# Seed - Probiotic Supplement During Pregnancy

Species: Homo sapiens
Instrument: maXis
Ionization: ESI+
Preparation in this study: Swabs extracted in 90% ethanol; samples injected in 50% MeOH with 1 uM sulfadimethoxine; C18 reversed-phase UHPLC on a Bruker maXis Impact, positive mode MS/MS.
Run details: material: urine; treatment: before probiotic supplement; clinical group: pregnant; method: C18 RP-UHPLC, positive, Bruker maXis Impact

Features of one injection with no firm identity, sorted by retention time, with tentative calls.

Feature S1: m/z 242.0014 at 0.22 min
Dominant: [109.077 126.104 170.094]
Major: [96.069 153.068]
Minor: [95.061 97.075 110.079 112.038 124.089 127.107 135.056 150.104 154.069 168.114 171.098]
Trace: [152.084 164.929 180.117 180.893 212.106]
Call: Reads as inorganic or metal-containing ion. A better scan would help confirm this.

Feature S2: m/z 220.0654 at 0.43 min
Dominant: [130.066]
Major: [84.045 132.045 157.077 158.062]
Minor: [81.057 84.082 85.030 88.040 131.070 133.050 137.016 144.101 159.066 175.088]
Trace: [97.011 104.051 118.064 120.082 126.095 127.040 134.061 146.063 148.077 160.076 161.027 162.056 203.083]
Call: The ion is C8H14NO4S+. A better scan would help confirm this.

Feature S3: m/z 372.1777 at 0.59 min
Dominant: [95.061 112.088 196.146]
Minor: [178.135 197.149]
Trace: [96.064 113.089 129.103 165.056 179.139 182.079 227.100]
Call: Neutral losses: C6H8O6 to 196.146. By mass alone: 95.061 C5H7N2+. Formula: undetermined. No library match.

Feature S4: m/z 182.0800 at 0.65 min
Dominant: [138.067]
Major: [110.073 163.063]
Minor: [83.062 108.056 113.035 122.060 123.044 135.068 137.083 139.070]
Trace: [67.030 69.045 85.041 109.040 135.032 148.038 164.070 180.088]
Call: The ion is C7H13NNaO3+. Another ion of the same compound would help confirm this.

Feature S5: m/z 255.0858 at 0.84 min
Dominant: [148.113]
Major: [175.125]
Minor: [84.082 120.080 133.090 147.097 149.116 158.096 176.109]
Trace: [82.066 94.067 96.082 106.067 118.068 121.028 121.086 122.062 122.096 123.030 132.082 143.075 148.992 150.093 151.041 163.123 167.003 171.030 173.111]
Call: By mass alone: 84.082 C5H10N+. Formula: undetermined. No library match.

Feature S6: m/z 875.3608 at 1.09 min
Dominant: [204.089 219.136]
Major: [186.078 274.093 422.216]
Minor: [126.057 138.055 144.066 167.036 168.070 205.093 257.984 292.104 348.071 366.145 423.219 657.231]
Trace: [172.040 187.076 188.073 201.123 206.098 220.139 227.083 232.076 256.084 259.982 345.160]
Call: Best ion formula, uncertain: C34H59N4O22+.
Peaks: 126.057: C6H8NO2+; 138.055: C7H8NO2+; 144.066: C6H10NO3+; 186.078: C8H12NO4+; 204.089: C8H14NO5+; 219.136: C9H19N2O4+; 227.083: C13H11N2O2+; 274.093: C11H16NO7+; 292.104: C11H18NO8+; 348.071: C11H14N3O10+; 657.231: C26H41O19+

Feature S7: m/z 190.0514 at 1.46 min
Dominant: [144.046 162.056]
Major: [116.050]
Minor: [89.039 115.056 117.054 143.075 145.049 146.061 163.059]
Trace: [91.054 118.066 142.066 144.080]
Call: Likely Kynurenic acid, O=C(O)c1cc(=O)c2ccccc2[nH]1 (C10H7NO3, [M+H]+). Class: Quinolines and derivatives.
Peaks: 89.039: C7H5+; 115.056: C9H7+; 116.050: C8H6N+; 144.046: C9H6NO+; 146.061: C9H8NO+; 162.056: C9H8NO2+
Possible structures for C10H7NO3 [M+H]+ (probability): Kynurenic acid, O=C(O)c1cc(=O)c2ccccc2[nH]1, p=0.76; 8-hydroxy-2-quinolinecarboxylic acid, O=C(O)c1ccc2cccc(O)c2n1, p=0.05; none of these, p=0.19

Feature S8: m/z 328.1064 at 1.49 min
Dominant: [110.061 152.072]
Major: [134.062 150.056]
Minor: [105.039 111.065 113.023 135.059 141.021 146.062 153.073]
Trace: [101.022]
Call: [M+H]+ of C14H17NO8; a weak lead is CC(=O)Nc1ccccc1OC1OC(C(=O)O)C(O)C(O)C1O or something close to it. Class: Organooxygen compounds.
Peaks: 110.061: C6H8NO+; 150.056: C8H8NO2+; 152.072: C8H10NO2+
Possible structures for C14H17NO8 [M+H]+ (probability): CC(=O)Nc1ccccc1OC1OC(C(=O)O)C(O)C(O)C1O, p=0.49; Acetaminophen glucuronide, CC(=O)Nc1ccc(OC2OC(C(=O)O)C(O)C(O)C2O)cc1, p=0.11; CC(=O)Nc1ccc(OC(=O)C2OC(O)C(O)C(O)C2O)cc1, p=0.04; none of these, p=0.36

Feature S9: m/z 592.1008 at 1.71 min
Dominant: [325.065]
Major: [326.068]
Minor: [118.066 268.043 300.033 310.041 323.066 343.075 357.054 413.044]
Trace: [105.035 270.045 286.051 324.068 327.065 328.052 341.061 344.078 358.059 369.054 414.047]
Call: Ranked ion formulas (unconfirmed): C22H26NO16S+ 0.83. Under C22H26NO16S+: peaks explained: 357.054 C7H17O16+, 325.065 C7H17O14+, 323.066 C8H19O11S+, 118.066 C8H8N+, 105.035 C7H5O+. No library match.

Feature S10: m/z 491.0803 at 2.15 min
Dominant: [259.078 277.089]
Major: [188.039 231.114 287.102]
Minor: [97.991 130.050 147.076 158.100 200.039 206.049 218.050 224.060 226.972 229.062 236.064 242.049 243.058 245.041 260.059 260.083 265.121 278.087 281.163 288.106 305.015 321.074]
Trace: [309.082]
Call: By mass alone: 130.050 C5H8NO3+. Ranked ion formulas (unconfirmed): C18H23N2O10S2+ 0.14. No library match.

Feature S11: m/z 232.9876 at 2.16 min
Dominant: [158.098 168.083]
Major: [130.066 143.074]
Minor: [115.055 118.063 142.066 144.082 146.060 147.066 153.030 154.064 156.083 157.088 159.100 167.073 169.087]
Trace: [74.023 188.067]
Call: By mass alone: 153.030 C6H5N2O3+. Formula: undetermined. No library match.

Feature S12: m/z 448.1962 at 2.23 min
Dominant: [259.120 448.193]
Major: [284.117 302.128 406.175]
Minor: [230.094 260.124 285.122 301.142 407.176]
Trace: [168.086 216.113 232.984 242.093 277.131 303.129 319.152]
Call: Ranked ion formulas (unconfirmed): C19H34N3O5S2+ 0.33. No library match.

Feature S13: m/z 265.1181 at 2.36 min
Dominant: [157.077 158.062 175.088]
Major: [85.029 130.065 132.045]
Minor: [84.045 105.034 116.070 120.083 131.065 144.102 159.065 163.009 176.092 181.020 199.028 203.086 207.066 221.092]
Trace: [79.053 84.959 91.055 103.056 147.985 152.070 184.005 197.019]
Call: Best ion formula, uncertain: C11H18N2NaO4+. Another ion of the same compound would help confirm this.
Peaks: 84.045: C4H6NO+; 85.029: C4H5O2+; 91.055: C7H7+; 105.034: C7H5O+; 116.070: C5H10NO2+; 132.045: C8H6NO+; 157.077: C10H9N2+; 158.062: C10H8NO+; 175.088: C10H11N2O+; 221.092: C9H14N2NaO3+

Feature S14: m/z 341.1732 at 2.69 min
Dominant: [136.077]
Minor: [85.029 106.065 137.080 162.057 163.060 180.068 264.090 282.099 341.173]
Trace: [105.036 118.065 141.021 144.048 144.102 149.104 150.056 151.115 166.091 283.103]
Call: By mass alone: 136.077 C8H10NO+, 106.065 C7H8N+, 85.029 C4H5O2+. Commonly read as 136.077 (tyrosine immonium), though other structures fit. Formula: undetermined. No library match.

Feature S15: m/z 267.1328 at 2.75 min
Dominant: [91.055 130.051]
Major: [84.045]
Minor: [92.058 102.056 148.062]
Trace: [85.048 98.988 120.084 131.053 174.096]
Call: Best ion formula, uncertain: C11H20N2NaO4+. A better scan would help confirm this.
Peaks: 84.045: C4H6NO+; 91.055: C7H7+; 102.056: C4H8NO2+; 130.051: C5H8NO3+; 148.062: C5H10NO4+

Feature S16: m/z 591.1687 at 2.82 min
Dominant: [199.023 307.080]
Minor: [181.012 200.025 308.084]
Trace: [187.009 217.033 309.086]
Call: Best ion formula, uncertain: C26H32NaO14+. Class: Organooxygen compounds.
Peaks: 181.012: C6H6NaO5+; 199.023: C6H8NaO6+; 307.080: C13H16NaO7+

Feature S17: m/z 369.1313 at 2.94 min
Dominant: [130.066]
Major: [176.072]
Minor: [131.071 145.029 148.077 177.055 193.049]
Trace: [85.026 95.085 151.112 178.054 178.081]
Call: Likely formula C16H17NO8 ([M+NH4]+, ion C16H21N2O8+).
Peaks: 130.066: C9H8N+; 145.029: C9H5O2+; 148.077: C9H10NO+; 176.072: C10H10NO2+; 177.055: C10H9O3+
Possible structures for C16H17NO8 [M+NH4]+ (probability): Indolylacetylglucuronide, O=C(Cc1c[nH]c2ccccc12)OC1OC(C(=O)O)C(O)C(O)C1O, p=0.13; O=C(O)Cc1cn(C2OC(C(=O)O)C(O)C(O)C2O)c2ccccc12 (in silico), p=0.04; none of these, p=0.83

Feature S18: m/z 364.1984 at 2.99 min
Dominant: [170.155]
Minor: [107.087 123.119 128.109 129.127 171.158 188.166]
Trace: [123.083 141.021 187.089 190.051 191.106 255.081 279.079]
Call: Best ion formula, uncertain: C16H30NO8+. A better scan would help confirm this.
Peaks: 107.087: C8H11+; 170.155: C10H20NO+; 188.166: C10H22NO2+

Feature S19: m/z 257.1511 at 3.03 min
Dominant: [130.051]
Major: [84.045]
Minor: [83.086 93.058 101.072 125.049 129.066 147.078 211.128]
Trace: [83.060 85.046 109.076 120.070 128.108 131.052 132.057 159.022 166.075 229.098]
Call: Likely formula C12H20N2O4 ([M+H]+, ion C12H21N2O4+). Class: Carboxylic acids and derivatives.
Peaks: 83.086: C6H11+; 84.045: C4H6NO+; 101.072: C4H9N2O+; 129.066: C5H9N2O2+; 130.051: C5H8NO3+; 147.078: C5H11N2O3+
Possible structures for C12H20N2O4 [M+H]+ (probability): N(2)-[(2E)-3-methylhex-2-enoyl]-glutamine, CCCC(C)=CC(=O)NC(CCC(N)=O)C(=O)O, p=0.17; 5-amino-2-(hept-2-enoylamino)-5-oxopentanoic acid, CCCCC=CC(=O)NC(CCC(N)=O)C(=O)O (in silico), p=0.06; none of these, p=0.77
